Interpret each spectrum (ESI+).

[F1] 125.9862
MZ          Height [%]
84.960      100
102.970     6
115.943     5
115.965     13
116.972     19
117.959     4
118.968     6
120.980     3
Likely inorganic or metal-containing ion. Confidence 0.80. Observed at 881 s.

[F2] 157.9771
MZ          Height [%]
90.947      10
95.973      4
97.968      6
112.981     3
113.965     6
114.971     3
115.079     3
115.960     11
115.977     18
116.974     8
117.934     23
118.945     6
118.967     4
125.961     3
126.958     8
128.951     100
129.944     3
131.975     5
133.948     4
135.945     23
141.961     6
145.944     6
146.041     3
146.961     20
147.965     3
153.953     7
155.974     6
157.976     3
Likely inorganic or metal-containing ion. Confidence 0.65. Observed at 899 s.

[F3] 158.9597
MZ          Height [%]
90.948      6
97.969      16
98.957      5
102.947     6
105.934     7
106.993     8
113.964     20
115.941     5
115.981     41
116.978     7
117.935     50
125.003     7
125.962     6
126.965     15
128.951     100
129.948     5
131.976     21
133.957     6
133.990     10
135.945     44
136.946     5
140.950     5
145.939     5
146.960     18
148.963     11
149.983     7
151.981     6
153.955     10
Likely inorganic or metal-containing ion. Confidence 0.80. Observed at 899 s.

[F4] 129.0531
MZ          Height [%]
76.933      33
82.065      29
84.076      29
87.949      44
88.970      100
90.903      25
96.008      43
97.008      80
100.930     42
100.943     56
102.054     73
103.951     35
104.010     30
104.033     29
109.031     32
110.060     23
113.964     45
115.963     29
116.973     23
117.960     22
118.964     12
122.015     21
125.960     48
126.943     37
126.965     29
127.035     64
Unassigned. Observed at 901 s.

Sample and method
Acquired on: maXis 4G
Run type: blank
Method: maXis 4G LC-MS
Data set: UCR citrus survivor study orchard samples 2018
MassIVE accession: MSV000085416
